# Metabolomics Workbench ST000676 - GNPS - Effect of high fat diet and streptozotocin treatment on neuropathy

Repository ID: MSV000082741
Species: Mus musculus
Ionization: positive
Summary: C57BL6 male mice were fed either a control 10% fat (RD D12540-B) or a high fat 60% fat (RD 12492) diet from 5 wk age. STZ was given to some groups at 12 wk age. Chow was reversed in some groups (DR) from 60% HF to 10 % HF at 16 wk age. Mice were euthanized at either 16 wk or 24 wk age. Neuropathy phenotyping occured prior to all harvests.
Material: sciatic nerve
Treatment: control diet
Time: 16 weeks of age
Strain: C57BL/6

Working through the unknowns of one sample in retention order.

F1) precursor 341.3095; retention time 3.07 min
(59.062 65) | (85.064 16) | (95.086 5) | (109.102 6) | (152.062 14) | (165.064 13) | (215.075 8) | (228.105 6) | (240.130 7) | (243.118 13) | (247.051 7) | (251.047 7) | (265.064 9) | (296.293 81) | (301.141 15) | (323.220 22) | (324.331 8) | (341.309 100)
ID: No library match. No formula scored well. By mass alone: 109.102 C8H13+, 95.086 C7H11+.

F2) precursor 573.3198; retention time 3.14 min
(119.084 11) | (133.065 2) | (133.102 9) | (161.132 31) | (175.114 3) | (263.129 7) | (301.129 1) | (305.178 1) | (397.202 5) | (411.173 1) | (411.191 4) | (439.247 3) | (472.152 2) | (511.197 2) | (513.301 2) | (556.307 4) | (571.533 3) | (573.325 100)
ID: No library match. No formula scored well. By mass alone: 161.132 C12H17+, 133.102 C10H13+.

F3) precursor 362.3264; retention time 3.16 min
(57.072 3) | (71.087 3) | (95.085 4) <C7H11+> | (253.253 25) <C17H33O+> | (271.263 6) <C17H35O2+ (loss of C3H9NO2)> | (327.290 100) <C20H39O3+ (loss of H2O + NH3)> | (345.300 63) <C20H41O4+ (loss of NH3)> | (362.327 18) <C20H44NO4+ precursor>
ID: Likely the lipid MG 17:0 (C20H40O4, [M+NH4]+). Estimated probability 0.83.

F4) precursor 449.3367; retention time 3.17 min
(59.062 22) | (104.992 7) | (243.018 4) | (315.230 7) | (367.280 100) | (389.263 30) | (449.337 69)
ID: Tentative composition C26H45N2O4+. Another ion of the same compound would help confirm this. Some main peaks are unassigned, so the spectrum may be mixed.

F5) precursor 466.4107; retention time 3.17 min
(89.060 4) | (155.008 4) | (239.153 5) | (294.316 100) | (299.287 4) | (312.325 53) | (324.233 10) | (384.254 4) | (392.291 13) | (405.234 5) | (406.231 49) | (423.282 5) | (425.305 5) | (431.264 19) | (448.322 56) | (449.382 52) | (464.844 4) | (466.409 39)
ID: Tentative composition C25H56NO6+.

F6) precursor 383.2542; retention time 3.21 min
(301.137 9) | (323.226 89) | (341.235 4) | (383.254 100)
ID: The ion is C20H40KO4+. Another ion of the same compound would help confirm this.

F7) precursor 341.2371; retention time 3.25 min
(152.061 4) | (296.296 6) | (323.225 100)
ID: Reads as calcium adduct ion (CaC18H37O3+). Estimated probability 0.53.

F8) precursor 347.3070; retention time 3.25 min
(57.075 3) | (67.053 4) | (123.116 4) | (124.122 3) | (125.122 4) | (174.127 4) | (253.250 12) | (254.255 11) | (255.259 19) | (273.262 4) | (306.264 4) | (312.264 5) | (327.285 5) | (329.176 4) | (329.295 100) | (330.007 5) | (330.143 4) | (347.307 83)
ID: Tentatively didecylphosphinic acid, CCCCCCCCCCP(=O)(O)CCCCCCCCCC or a related isomer (C20H43O2P, [M+H]+). Estimated probability 0.50.
Ranked candidates for C20H43O2P [M+H]+: didecylphosphinic acid, CCCCCCCCCCP(=O)(O)CCCCCCCCCC (0.40); 8-dihexylphosphoryloctan-1-ol, CCCCCCP(=O)(CCCCCC)CCCCCCCCO (0.06); [methyl(octadecyl)phosphoryl]methanol, CCCCCCCCCCCCCCCCCCP(C)(=O)CO (0.06); something else (0.48)

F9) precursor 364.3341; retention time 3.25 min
(253.252 5) <C17H33O+> | (254.253 7) | (255.260 17) | (323.226 45) | (327.290 8) | (329.294 100) <C22H37N2+ (loss of H2O + NH3)> | (346.298 3) | (347.305 77) <C22H39N2O+ (loss of NH3)> | (364.334 18) <C22H42N3O+ precursor>
ID: Tentative composition C22H42N3O+. Another ion of the same compound would help confirm this. Estimated probability 0.67.

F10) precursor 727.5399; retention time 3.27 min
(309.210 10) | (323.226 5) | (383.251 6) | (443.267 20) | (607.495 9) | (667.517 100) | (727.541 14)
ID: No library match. Formula candidates: C38H81O8P2+, score 0.17; C40H76N2O7P+, score 0.08. Mass differences fit C2H4O2 to 667.517.

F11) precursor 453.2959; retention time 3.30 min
(327.289 100) <C20H39O3+> | (435.279 13)
ID: Likely formula C22H45O7P ([M+H]+, ion C22H46O7P+). Estimated probability 0.82.
Ranked candidates for C22H45O7P [M+H]+: CCCCCCCCCCCCCCCCC(=O)OCC(O)COP(=O)(OC)OC (in silico) (0.15); something else (0.85)

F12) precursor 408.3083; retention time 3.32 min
(71.088 4) | (81.019 3) | (113.134 4) | (149.023 100) <C8H5O3+> | (167.035 17) <C8H7O4+> | (206.150 4) | (220.162 3) | (221.176 22) <C11H25O4+> | (250.177 25) | (261.147 4) | (266.172 10) | (279.160 14) <C16H23O4+> | (362.306 8) <C23H40NO2+ (loss of CH2O2)> | (391.285 83) <C24H39O4+ (loss of NH3)> | (408.311 41) <C24H42NO4+ precursor>
ID: Likely formula C24H38O4 ([M+NH4]+, ion C24H42NO4+). Class: Benzene and substituted derivatives. Estimated probability 0.87.
Ranked candidates for C24H38O4 [M+NH4]+: Bis(2-ethylhexyl) terephthalate, CCCCC(CC)COC(=O)c1ccc(C(=O)OCC(CC)CCCC)cc1 (0.30); bis(2-ethylhexyl) benzene-1,3-dicarboxylate, CCCCC(CC)COC(=O)c1cccc(C(=O)OCC(CC)CCCC)c1 (0.09); dioctyl benzene-1,4-dicarboxylate, CCCCCCCCOC(=O)c1ccc(C(=O)OCCCCCCCC)cc1 (0.06); bis(6-methylheptyl) benzene-1,3-dicarboxylate, CC(C)CCCCCOC(=O)c1cccc(C(=O)OCCCCCC(C)C)c1 (0.04); dioctyl benzene-1,3-dicarboxylate, CCCCCCCCOC(=O)c1cccc(C(=O)OCCCCCCCC)c1 (0.04); something else (0.47)

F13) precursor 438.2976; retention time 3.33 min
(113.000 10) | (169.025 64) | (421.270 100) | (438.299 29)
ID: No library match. Formula candidates: C21H45NO6P+, score 0.68; C26H41NNaO3+, score 0.09. If C21H45NO6P+: assigned ions: 421.270 C21H42O6P+, 169.025 C4H10O5P+, 113.000 CH6O4P+. Mass differences fit NH3 to 421.270.

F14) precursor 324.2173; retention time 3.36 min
(149.023 71) <C8H5O3+> | (205.084 29) | (279.095 5) | (279.158 65) <C16H23O4+ (loss of C2H7N)> | (324.216 100) <C18H30NO4+ precursor>
ID: The ion is C18H30NO4+. A better scan would help confirm this. Estimated probability 0.92.

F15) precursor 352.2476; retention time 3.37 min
(74.097 100) <C4H12N+> | (279.088 14) | (335.211 11) | (352.245 64) <C20H34NO4+ precursor>
ID: The ion is C20H34NO4+. A better scan would help confirm this. Estimated probability 0.95.

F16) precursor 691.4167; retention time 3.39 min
(301.139 28) <C16H22NaO4+> | (413.264 100) <C24H38NaO4+> | (691.418 37) <C40H60NaO8+ precursor>
ID: Tentative composition C40H60NaO8+. Estimated probability 0.87.

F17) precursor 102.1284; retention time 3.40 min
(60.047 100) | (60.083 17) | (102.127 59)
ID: Tentative composition C6H16N+.

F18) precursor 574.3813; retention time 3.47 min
(104.108 3) <C5H14NO+> | (149.022 24) <C8H5O3+> | (205.085 20) | (279.159 58) <C16H23O4+> | (514.221 2) | (515.308 29) <C25H49NaO7P+ (loss of C3H9N)> | (574.384 100) <C28H58NNaO7P+ precursor>
ID: Likely formula C28H58NO7P ([M+Na]+, ion C28H58NNaO7P+). Class: Glycerophospholipids. Estimated probability 0.77.

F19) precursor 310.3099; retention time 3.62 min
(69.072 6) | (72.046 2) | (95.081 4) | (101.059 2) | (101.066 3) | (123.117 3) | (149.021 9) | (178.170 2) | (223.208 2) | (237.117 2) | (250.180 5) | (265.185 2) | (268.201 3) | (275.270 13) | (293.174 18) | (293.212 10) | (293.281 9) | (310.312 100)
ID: Tentative composition C20H40NO+.

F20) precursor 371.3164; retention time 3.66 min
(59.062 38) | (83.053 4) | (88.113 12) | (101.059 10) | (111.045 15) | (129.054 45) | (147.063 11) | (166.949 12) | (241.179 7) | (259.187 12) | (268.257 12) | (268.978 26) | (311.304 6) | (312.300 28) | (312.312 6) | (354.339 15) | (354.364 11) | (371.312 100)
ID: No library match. No formula scored well. By mass alone: 111.045 C6H7O2+, 88.113 C5H14N+.

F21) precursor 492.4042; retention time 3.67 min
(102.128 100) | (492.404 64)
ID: Tentative composition C30H54NO4+. Estimated probability 0.81.

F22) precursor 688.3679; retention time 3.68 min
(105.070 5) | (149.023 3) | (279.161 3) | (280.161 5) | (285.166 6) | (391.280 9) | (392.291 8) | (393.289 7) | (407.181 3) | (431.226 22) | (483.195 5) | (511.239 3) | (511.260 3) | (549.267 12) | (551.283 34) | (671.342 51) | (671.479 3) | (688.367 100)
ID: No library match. No formula scored well. Mass differences fit NH3 to 671.342. By mass alone: 105.070 C8H9+.

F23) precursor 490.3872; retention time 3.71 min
(71.090 1) | (83.083 1) | (100.112 37) <C6H14N+> | (124.999 1) | (317.101 3) | (318.119 3) | (455.324 1) | (455.335 5) | (473.369 3) | (490.389 100) <C30H52NO4+ precursor>
ID: Likely formula C30H51NO4 ([M+H]+, ion C30H52NO4+). Class: Steroids and steroid derivatives. A better scan would help confirm this. Estimated probability 0.82.

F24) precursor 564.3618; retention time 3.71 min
(367.336 4) <C27H43+> | (423.345 75) <C26H47O4+> | (503.314 3) | (504.213 3) | (547.325 7) | (564.364 100) <C28H55NO8P+ precursor>
ID: Tentative composition C28H55NO8P+. Class: Glycerophospholipids. Estimated probability 0.77.

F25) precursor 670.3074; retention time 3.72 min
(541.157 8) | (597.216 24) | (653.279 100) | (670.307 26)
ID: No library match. Formula candidates: C32H48NO14+, score 0.53; C36H45N3NaO8+, score 0.23. The first would be C32H44O14 as [M+NH4]+. If C32H48NO14+: peaks explained: 653.279 C32H45O14+, 597.216 C28H37O14+, 541.157 C24H29O14+. Mass differences fit NH3 to 653.279.
